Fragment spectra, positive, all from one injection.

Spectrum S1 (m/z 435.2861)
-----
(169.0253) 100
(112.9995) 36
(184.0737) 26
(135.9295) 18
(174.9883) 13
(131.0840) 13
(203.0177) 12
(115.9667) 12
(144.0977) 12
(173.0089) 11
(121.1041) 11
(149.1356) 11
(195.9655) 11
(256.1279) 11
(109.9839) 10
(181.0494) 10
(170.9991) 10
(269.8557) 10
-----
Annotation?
Ranked ion formulas (unconfirmed): C22H44O6P+ 0.22. RT = 536 s

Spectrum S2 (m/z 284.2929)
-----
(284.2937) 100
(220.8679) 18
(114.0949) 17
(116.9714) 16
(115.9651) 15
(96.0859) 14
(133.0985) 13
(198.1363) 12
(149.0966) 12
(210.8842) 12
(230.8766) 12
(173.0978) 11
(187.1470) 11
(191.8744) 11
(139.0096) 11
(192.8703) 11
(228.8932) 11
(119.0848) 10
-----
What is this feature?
Best ion formula, uncertain: C18H38NO+. A better scan would help confirm this. Some main peaks are unassigned, so the spectrum may be mixed. RT = 537 s

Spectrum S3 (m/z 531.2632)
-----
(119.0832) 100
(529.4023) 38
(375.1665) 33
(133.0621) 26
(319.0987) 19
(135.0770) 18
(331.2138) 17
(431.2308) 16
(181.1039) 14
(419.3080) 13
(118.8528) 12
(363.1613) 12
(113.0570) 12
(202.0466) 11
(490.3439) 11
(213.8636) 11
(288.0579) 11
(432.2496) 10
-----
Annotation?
Best ion formula, uncertain: C24H45NaO9P+. This ion alone may not settle the call. RT = 556 s.
Annotated peaks: m/z 135.0770 C7H12NaO+ | m/z 133.0621 C7H10NaO+ | m/z 113.0570 C4H10NaO2+

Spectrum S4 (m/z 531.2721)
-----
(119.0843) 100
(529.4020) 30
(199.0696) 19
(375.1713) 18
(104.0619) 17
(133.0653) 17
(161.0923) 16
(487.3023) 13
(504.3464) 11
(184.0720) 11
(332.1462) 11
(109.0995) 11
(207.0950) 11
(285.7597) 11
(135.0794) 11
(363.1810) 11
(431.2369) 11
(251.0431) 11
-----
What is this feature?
Best ion formula, uncertain: C24H45NaO9P+. This ion alone may not settle the call. RT = 558 s.
Annotated peaks: m/z 375.1713 C21H28O4P+ | m/z 161.0923 C9H14NaO+ | m/z 135.0794 C9H11O+ | m/z 133.0653 C9H9O+ | m/z 119.0843 C9H11+

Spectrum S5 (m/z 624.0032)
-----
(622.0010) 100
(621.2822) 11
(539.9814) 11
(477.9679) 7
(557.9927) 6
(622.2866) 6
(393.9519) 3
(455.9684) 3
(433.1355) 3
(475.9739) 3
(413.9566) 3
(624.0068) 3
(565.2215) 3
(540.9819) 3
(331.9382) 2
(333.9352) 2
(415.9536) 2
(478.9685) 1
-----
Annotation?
Likely inorganic or metal-containing ion. RT = 585 s

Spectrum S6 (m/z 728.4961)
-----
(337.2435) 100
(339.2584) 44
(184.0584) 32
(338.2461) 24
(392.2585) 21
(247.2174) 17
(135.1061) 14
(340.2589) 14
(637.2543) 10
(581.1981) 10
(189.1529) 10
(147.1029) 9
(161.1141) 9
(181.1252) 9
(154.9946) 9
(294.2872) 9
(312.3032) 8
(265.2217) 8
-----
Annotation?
Best ion formula, uncertain: C41H72NNaO6P+. This ion alone may not settle the call. RT = 607 s

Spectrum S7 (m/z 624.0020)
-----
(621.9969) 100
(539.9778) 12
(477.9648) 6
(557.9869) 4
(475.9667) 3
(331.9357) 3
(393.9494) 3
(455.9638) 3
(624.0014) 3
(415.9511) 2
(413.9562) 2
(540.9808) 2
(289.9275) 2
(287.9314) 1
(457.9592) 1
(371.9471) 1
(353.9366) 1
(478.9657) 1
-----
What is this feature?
Likely inorganic or metal-containing ion. RT = 631 s

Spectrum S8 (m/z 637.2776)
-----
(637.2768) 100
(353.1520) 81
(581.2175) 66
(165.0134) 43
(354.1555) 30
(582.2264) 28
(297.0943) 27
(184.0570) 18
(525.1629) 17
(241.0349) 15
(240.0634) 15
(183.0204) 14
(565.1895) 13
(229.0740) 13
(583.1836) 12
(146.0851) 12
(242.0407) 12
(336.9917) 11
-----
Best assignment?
Precursor loses C4H8 to 581.2175. RT = 633 s

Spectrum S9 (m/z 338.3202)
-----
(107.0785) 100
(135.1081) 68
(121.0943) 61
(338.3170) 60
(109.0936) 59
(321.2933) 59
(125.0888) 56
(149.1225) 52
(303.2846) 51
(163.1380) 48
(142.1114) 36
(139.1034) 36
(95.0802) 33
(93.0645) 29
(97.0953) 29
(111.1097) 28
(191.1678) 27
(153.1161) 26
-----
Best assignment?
Precursor loses NH3 to 321.2933, H2O + NH3 to 303.2846. RT = 636 s

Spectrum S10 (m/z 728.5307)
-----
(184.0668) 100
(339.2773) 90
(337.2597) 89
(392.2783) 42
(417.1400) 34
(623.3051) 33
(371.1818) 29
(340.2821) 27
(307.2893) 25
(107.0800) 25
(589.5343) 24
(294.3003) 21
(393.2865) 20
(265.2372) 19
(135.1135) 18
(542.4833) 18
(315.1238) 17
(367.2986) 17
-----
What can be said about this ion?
By mass alone: 107.0800 C3H11N2O2+. RT = 642 s

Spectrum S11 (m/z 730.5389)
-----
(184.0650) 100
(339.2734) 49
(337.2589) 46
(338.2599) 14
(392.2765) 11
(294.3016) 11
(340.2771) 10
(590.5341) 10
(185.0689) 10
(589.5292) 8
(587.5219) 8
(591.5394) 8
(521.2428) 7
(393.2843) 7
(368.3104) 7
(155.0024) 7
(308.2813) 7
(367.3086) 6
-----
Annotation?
Best ion formula, uncertain: C40H77NO8P+. RT = 654 s.
Annotated peaks: m/z 589.5292 C35H74O4P+ | m/z 392.2765 C23H38NO4+

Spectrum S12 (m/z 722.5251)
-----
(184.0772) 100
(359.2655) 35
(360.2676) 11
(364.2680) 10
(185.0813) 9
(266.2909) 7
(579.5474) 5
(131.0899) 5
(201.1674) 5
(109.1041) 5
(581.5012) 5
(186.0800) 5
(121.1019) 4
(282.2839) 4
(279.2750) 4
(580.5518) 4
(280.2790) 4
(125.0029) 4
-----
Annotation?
Best ion formula, uncertain: C38H77NO9P+. A better scan would help confirm this. RT = 707 s

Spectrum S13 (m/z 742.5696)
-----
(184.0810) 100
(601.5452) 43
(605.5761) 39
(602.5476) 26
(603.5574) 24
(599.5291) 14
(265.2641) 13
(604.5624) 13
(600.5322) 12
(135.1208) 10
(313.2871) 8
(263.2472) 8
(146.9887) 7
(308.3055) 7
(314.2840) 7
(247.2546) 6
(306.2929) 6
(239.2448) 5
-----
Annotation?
Best ion formula, uncertain: C42H81NO7P+. RT = 728 s.
Annotated peaks: m/z 604.5624 C39H74NO3+ | m/z 602.5476 C39H72NO3+ | m/z 600.5322 C39H70NO3+ | m/z 314.2840 C22H36N+ | m/z 313.2871 C23H37+

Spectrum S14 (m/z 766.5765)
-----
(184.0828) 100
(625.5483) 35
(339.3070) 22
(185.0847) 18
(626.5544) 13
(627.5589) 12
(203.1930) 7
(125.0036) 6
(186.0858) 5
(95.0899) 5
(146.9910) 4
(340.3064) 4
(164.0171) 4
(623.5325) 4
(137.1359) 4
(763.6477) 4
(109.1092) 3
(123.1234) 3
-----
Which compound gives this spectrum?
Best ion formula, uncertain: C44H81NO7P+. A better scan would help confirm this. RT = 729 s

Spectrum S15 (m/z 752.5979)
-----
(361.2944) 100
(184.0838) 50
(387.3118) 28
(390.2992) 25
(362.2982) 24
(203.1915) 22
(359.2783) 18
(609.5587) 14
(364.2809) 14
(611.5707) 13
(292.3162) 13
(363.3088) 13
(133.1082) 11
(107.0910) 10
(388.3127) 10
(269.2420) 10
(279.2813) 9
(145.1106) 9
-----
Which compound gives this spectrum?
Ranked ion formulas (unconfirmed): C44H83NO6P+ 0.13. RT = 748 s

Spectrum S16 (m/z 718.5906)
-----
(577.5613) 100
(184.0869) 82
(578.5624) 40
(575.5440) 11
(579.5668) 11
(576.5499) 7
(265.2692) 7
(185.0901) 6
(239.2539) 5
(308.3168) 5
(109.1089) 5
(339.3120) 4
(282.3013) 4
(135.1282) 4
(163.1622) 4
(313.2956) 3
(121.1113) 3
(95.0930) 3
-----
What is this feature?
Best ion formula, uncertain: C44H80NO6+. A better scan would help confirm this. RT = 753 s.
Annotated peaks: m/z 576.5499 C41H70N+

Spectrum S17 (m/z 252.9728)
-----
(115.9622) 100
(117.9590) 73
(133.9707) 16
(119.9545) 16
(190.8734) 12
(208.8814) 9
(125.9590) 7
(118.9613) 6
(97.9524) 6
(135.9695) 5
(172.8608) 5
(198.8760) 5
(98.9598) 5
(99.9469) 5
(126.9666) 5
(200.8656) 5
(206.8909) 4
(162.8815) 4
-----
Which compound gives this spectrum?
Likely inorganic or metal-containing ion. RT = 981 s

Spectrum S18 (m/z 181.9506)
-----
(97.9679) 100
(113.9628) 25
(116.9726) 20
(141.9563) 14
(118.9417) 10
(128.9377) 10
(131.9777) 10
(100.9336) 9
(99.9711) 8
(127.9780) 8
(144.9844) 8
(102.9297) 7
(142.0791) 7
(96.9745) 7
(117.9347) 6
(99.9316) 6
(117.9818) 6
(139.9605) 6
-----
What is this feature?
Likely inorganic or metal-containing ion. A better scan would help confirm this. RT = 989 s

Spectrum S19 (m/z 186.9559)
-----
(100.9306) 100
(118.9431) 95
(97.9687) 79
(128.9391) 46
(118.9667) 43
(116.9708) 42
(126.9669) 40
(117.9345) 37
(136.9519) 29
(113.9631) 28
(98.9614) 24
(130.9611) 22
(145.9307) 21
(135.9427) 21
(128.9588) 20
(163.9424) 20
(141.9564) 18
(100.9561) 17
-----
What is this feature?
Likely inorganic or metal-containing ion. A better scan would help confirm this. RT = 1000 s

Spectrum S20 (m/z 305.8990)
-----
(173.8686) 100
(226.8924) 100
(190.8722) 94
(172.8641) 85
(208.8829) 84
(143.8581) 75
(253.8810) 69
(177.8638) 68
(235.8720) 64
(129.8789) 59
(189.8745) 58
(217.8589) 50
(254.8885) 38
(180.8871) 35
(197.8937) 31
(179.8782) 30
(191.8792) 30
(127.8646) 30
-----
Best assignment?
Likely inorganic or metal-containing ion. RT = 1002 s

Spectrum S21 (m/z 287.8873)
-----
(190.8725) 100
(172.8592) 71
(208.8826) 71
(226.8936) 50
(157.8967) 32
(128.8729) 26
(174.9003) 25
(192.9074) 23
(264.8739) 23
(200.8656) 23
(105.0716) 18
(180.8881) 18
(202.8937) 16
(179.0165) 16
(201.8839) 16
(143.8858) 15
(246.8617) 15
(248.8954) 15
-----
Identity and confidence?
Likely inorganic or metal-containing ion. A better scan would help confirm this. RT = 1002 s

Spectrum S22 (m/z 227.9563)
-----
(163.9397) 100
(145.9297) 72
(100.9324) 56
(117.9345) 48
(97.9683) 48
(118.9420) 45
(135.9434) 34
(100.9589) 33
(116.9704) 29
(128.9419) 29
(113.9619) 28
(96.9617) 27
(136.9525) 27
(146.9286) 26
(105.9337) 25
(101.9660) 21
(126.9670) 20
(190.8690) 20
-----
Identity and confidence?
Precursor loses CH2O2 + H2O to 163.9397. RT = 1013 s

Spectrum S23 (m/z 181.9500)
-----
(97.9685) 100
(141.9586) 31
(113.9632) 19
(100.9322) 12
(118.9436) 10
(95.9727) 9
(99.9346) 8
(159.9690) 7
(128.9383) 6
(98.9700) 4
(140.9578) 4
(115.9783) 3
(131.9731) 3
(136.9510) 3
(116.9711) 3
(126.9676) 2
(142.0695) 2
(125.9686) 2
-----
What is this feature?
Likely inorganic or metal-containing ion. RT = 1020 s

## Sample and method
Species: Homo sapiens
Instrument: maXis
Material: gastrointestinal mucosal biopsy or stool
Method: organic extract, maXis
Data set: Human dataset
